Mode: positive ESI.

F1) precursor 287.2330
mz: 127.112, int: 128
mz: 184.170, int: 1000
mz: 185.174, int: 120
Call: [M+H]+ of C15H30N2O3, probably carboxymethyl-dimethyl-[3-(octanoylamino)propyl]azanium, CCCCCCCC(=O)NCCC[N+](C)(C)CC(=O)[O-]. Retention 4.6 min.
Possible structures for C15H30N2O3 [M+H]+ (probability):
carboxymethyl-dimethyl-[3-(octanoylamino)propyl]azanium, CCCCCCCC(=O)NCCC[N+](C)(C)CC(=O)[O-] (82%)
none of these (18%)
Peaks:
127.112 C8H15O+ from *C(=O)CCCCCCC
184.170 C11H22NO+ from *CCCNC(=O)CCCCCCC

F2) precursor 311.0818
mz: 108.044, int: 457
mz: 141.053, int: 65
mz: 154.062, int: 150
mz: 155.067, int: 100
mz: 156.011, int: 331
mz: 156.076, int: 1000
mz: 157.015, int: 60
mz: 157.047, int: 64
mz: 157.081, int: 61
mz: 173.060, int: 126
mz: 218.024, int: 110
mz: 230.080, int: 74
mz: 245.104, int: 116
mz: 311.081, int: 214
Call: [M+H]+ of C12H14N4O4S, probably Sulfadimethoxine, COc1cc(NS(=O)(=O)c2ccc(N)cc2)nc(OC)n1. Class: Benzene and substituted derivatives. Retention 4.9 min.
Possible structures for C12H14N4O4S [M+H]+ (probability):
Sulfadimethoxine, COc1cc(NS(=O)(=O)c2ccc(N)cc2)nc(OC)n1 (78%)
sulphamoprine, COc1cc(OC)nc(NS(=O)(=O)c2ccc(N)cc2)n1 (9%)
Sulfadoxine, COc1ncnc(NS(=O)(=O)c2ccc(N)cc2)c1OC (5%)
none of these (8%)
Peaks:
108.044 C6H6NO+
154.062 C6H8N3O2+ from *Nc1cc(OC)nc(OC)n1
156.011 C6H6NO2S+ from *S(=O)(=O)c1ccc(N)cc1
156.076 C6H10N3O2+ from *Nc1cc(OC)nc(OC)n1
218.024 C6H8N3O4S+ from *S(=O)(=O)Nc1cc(OC)nc(OC)n1
245.104 C12H13N4O2+
311.081 C12H15N4O4S+ precursor

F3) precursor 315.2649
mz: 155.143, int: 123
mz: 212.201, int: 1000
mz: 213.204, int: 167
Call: [M+H]+ of C17H34N2O3; best candidate, uncertain: 2-[3-(decanoylamino)propyl-dimethylazaniumyl]acetate, CCCCCCCCCC(=O)NCCC[N+](C)(C)CC(=O)[O-]. Retention 5.5 min.
Possible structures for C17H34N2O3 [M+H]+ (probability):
2-[3-(decanoylamino)propyl-dimethylazaniumyl]acetate, CCCCCCCCCC(=O)NCCC[N+](C)(C)CC(=O)[O-] (54%)
none of these (46%)
Peaks:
155.143 C10H19O+
212.201 C13H26NO+

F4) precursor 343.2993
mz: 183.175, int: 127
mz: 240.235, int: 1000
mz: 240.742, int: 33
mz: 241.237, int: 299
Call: Best ion formula, uncertain: C19H39N2O3+. Another ion of the same compound would help confirm this. Much of the strong signal is not assigned to this ion. Retention 6.3 min.

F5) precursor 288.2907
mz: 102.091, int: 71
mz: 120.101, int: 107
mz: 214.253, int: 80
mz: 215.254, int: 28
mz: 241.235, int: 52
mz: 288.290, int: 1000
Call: Tentatively 2,3-dihydroxypropyl-dodecyl-dimethylazanium, CCCCCCCCCCCC[N+](C)(C)CC(O)CO or a related isomer (C17H38NO2, [M]+). Retention 6.4 min.
Possible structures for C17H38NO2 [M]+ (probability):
2,3-dihydroxypropyl-dodecyl-dimethylazanium, CCCCCCCCCCCC[N+](C)(C)CC(O)CO (66%)
none of these (34%)
Peaks:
102.091 C5H12NO+
120.101 C5H14NO2+
214.253 C14H32N+
288.290 C17H38NO2+ precursor

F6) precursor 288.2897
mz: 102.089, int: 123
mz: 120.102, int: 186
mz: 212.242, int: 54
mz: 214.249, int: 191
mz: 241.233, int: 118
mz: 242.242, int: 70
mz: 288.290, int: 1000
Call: The ion is C17H38NO2+. A better scan would help confirm this. Retention 6.4 min.

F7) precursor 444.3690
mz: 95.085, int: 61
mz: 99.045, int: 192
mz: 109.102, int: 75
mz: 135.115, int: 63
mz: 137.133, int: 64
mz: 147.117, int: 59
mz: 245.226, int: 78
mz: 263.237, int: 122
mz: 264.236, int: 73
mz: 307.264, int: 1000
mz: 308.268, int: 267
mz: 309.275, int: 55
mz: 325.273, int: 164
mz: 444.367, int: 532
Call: Fragments with one fitting formula: 137.133 C10H17+, 109.102 C8H13+. Retention 6.9 min.

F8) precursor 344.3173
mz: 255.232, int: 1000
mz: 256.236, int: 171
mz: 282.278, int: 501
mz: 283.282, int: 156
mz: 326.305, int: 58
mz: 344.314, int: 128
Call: Best ion formula, uncertain: C20H42NO3+. Retention 7.7 min.
Peaks:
255.232 C16H31O2+
282.278 C18H36NO+
326.305 C20H40NO2+
344.314 C20H42NO3+ precursor

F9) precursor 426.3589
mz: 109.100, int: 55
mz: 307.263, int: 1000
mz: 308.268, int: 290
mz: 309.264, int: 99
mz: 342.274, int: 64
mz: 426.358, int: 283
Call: Tentative formulas, best first: C25H48NO4+ 0.64. Under C25H48NO4+: fragments: 307.263 C20H35O2+, 109.100 C8H13+. Retention 8.0 min.

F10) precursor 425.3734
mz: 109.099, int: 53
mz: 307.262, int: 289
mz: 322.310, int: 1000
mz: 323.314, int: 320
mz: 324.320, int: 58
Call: [M+H]+ of C25H48N2O3; probably CCCCCCCCC=CCCCCCCCC(=O)NCCC[N+](C)(C)CC(=O)[O-] or a near isomer. Class: Carboxylic acids and derivatives. Retention 8.1 min.
Possible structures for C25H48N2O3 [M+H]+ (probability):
CCCCCCCCC=CCCCCCCCC(=O)NCCC[N+](C)(C)CC(=O)[O-] (71%)
none of these (29%)
Peaks:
109.099 C8H13+
307.262 C20H35O2+
322.310 C21H40NO+

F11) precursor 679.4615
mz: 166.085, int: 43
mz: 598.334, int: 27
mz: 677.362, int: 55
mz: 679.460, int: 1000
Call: The ion is C33H68NaO12+. Another ion of the same compound would help confirm this. Retention 8.2 min.

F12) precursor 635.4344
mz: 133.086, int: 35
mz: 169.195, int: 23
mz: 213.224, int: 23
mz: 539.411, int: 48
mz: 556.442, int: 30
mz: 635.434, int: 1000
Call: C31H64NaO11+; most likely C31H64O11 as [M+Na]+. No structure assigned. Class: Organooxygen compounds. Another ion of the same compound would help confirm this. Retention 8.3 min.
Peaks:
133.086 C6H13O3+
169.195 C12H25+
539.411 C28H59O9+
635.434 C31H64NaO11+ precursor

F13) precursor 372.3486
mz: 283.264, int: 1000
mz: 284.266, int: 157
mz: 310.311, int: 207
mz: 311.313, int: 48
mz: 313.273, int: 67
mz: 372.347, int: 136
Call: C22H46NO3+; most likely C22H45NO3 as [M+H]+. No structure assigned. Retention 8.3 min.
Possible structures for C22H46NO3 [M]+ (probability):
2-hexadecanoyloxyethyl-(2-hydroxyethyl)-dimethylazanium, CCCCCCCCCCCCCCCC(=O)OCC[N+](C)(C)CCO (11%)
none of these (89%)
Peaks:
283.264 C18H35O2+
310.311 C20H40NO+
313.273 C19H37O3+
372.347 C22H46NO3+ precursor

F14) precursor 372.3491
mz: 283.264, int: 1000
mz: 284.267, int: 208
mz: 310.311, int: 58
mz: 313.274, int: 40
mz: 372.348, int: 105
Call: Tentatively 2-hexadecanoyloxyethyl-(2-hydroxyethyl)-dimethylazanium, CCCCCCCCCCCCCCCC(=O)OCC[N+](C)(C)CCO or a related isomer (C22H46NO3, [M]+). Class: Organonitrogen compounds. Retention 8.4 min.
Possible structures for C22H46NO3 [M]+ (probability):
2-hexadecanoyloxyethyl-(2-hydroxyethyl)-dimethylazanium, CCCCCCCCCCCCCCCC(=O)OCC[N+](C)(C)CCO (63%)
none of these (37%)
Peaks:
283.264 C18H35O2+
310.311 C20H40NO+
313.274 C19H37O3+
372.348 C22H46NO3+ precursor

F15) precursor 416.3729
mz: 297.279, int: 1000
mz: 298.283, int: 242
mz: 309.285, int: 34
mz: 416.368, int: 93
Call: Best ion formula, uncertain: C24H50NO4+. Retention 8.5 min.
Possible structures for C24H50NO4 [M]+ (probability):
CCCCCCCCCCCCCCCCC(=O)OCC[N+](C)(CCO)CCO (in silico) (11%)
none of these (89%)
Peaks:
297.279 C19H37O2+

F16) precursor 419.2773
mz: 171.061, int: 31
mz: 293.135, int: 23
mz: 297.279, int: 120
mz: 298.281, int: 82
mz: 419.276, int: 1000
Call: Best ion formula, uncertain: C23H40NaO5+. Another ion of the same compound would help confirm this. Retention 8.5 min.
Peaks:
171.061 C6H12NaO4+
293.135 C14H22NaO5+
297.279 C19H37O2+
419.276 C23H40NaO5+ precursor

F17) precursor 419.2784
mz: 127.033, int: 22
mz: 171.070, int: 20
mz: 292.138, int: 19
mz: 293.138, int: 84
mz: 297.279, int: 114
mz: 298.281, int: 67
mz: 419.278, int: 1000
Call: Best ion formula, uncertain: C23H40NaO5+. Another ion of the same compound would help confirm this. Retention 8.6 min.
Peaks:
293.138 C14H22NaO5+
297.279 C19H37O2+
419.278 C23H40NaO5+ precursor

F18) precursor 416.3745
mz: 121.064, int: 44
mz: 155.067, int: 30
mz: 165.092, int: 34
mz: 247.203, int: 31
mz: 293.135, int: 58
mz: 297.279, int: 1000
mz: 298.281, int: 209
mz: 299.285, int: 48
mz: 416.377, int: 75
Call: Best ion formula, uncertain: C24H50NO4+. Retention 8.6 min.
Possible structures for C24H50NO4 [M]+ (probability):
CCCCCCCCCCCCCCCCC(=O)OCC[N+](C)(CCO)CCO (in silico) (11%)
none of these (89%)
Peaks:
121.064 C8H9O+
297.279 C19H37O2+
416.377 C24H50NO4+ precursor

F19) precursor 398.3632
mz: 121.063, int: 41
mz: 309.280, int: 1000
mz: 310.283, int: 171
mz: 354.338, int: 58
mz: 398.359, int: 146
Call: Tentatively CCCCCCCCC=CCCCCCCCC(=O)OCC[N+](C)(C)CCO or a related isomer (C24H48NO3, [M]+). Retention 8.6 min.
Possible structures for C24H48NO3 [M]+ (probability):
CCCCCCCCC=CCCCCCCCC(=O)OCC[N+](C)(C)CCO (58%)
none of these (42%)
Peaks:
309.280 C20H37O2+
354.338 C22H44NO2+
398.359 C24H48NO3+ precursor

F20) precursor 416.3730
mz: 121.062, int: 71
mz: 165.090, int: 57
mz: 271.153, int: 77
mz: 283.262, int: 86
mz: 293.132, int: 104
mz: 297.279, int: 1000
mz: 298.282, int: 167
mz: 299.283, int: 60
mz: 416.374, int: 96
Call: Best ion formula, uncertain: C24H50NO4+. Retention 8.6 min.
Possible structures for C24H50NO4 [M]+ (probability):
CCCCCCCCCCCCCCCCC(=O)OCC[N+](C)(CCO)CCO (in silico) (11%)
none of these (89%)
Peaks:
165.090 C10H13O2+
283.262 C18H35O2+
297.279 C19H37O2+
416.374 C24H50NO4+ precursor

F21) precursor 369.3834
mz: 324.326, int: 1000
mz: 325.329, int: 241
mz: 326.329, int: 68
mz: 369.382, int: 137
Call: [M+H]+ of C23H48N2O; probably Stearamidopropyl dimethylamine, CCCCCCCCCCCCCCCCCC(=O)NCCCN(C)C or a near isomer. Class: Fatty Acyls. Retention 8.7 min.
Possible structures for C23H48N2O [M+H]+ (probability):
Stearamidopropyl dimethylamine, CCCCCCCCCCCCCCCCCC(=O)NCCCN(C)C (80%)
none of these (20%)
Peaks:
324.326 C21H42NO+
369.382 C23H49N2O+ precursor

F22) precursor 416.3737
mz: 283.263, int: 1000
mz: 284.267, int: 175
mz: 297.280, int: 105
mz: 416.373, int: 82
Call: Best ion formula, uncertain: C24H50NO4+. Retention 8.7 min.
Peaks:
283.263 C18H35O2+
297.280 C19H37O2+
416.373 C24H50NO4+ precursor

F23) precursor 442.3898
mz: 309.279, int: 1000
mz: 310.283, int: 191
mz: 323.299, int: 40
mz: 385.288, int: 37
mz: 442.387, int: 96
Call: Best ion formula, uncertain: C26H52NO4+. A better scan would help confirm this. Retention 8.9 min.
Peaks:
309.279 C20H37O2+
442.387 C26H52NO4+ precursor

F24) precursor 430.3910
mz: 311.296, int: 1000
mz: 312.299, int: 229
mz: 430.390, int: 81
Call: Tentatively bis(2-hydroxyethyl)-methyl-(2-octadecanoyloxyethyl)azanium, CCCCCCCCCCCCCCCCCC(=O)OCC[N+](C)(CCO)CCO or a related isomer (C25H52NO4, [M]+). Retention 8.9 min.
Possible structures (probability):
bis(2-hydroxyethyl)-methyl-(2-octadecanoyloxyethyl)azanium, CCCCCCCCCCCCCCCCCC(=O)OCC[N+](C)(CCO)CCO as [M]+ (62%)
2-(2-prop-2-enoxyethoxy)ethyl octadecanoate, C=CCOCCOCCOC(=O)CCCCCCCCCCCCCCCCC as [M+NH4]+ (4%)
2-[2-[2-(methylamino)ethoxy]ethoxy]ethyl octadecanoate, CCCCCCCCCCCCCCCCCC(=O)OCCOCCOCCNC as [M+H]+ (3%)
none of these (31%)
Peaks:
311.296 C20H39O2+
430.390 C25H52NO4+ precursor

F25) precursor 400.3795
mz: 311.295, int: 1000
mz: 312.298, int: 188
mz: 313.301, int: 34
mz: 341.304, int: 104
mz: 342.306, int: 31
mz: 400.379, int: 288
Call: Tentatively 2-hydroxyethyl-dimethyl-(2-octadecanoyloxyethyl)azanium, CCCCCCCCCCCCCCCCCC(=O)OCC[N+](C)(C)CCO or a related isomer (C24H50NO3, [M]+). Retention 9.1 min.
Possible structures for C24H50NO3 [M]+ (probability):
2-hydroxyethyl-dimethyl-(2-octadecanoyloxyethyl)azanium, CCCCCCCCCCCCCCCCCC(=O)OCC[N+](C)(C)CCO (59%)
none of these (41%)
Peaks:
311.295 C20H39O2+
341.304 C21H41O3+
400.379 C24H50NO3+ precursor

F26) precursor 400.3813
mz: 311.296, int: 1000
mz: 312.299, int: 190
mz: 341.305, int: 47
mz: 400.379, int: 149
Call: Tentatively 2-hydroxyethyl-dimethyl-(2-octadecanoyloxyethyl)azanium, CCCCCCCCCCCCCCCCCC(=O)OCC[N+](C)(C)CCO or a related isomer (C24H50NO3, [M]+). Retention 9.2 min.
Possible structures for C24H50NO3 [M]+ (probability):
2-hydroxyethyl-dimethyl-(2-octadecanoyloxyethyl)azanium, CCCCCCCCCCCCCCCCCC(=O)OCC[N+](C)(C)CCO (59%)
none of these (41%)
Peaks:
311.296 C20H39O2+
341.305 C21H41O3+
400.379 C24H50NO3+ precursor

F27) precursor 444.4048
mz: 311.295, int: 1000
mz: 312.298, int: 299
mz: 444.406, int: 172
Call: Best ion formula, uncertain: C26H54NO4+. Retention 9.4 min.
Possible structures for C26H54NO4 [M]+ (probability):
CCCCCCCCCCCCCCCCCC(=O)OCC[N+](C)(C)CCOCCO (in silico) (11%)
none of these (89%)
Peaks:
311.295 C20H39O2+
444.406 C26H54NO4+ precursor

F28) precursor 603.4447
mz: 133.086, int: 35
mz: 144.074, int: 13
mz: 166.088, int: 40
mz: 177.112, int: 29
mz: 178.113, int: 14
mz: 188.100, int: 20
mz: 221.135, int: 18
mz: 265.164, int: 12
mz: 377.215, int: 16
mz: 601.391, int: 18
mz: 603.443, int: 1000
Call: Best ion formula, uncertain: C31H64NaO9+. A better scan would help confirm this. Retention 10.1 min.

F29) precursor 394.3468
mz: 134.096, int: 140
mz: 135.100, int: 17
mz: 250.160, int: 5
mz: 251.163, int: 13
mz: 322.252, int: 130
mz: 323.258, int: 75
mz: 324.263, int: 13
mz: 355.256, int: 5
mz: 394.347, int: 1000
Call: [M+H]+ of C28H43N, probably DODPA, CC(C)(C)CC(C)(C)c1ccc(Nc2ccc(C(C)(C)CC(C)(C)C)cc2)cc1. Class: Benzene and substituted derivatives. Retention 12.0 min.
Possible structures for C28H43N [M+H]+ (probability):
DODPA, CC(C)(C)CC(C)(C)c1ccc(Nc2ccc(C(C)(C)CC(C)(C)C)cc2)cc1 (70%)
CCCCCC(C)(C)c1ccc(Nc2ccc(C(C)(C)CCCCC)cc2)cc1 (12%)
CCC(C)(C)C(C)(C)c1ccc(Nc2ccc(C(C)(C)C(C)(C)CC)cc2)cc1 (4%)
none of these (14%)
Peaks:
134.096 C9H12N+
322.252 C23H32N+ from *C(C)(C)c1ccc(Nc2ccc(C(C)(C)CC(C)(C)C)cc2)cc1
394.347 C28H44N+ precursor

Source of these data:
Source given for the study: Homo sapiens
Mass spectrometer: maXis
Health: no asthma
Material: child mattress dust
Data set: Mattress Dust
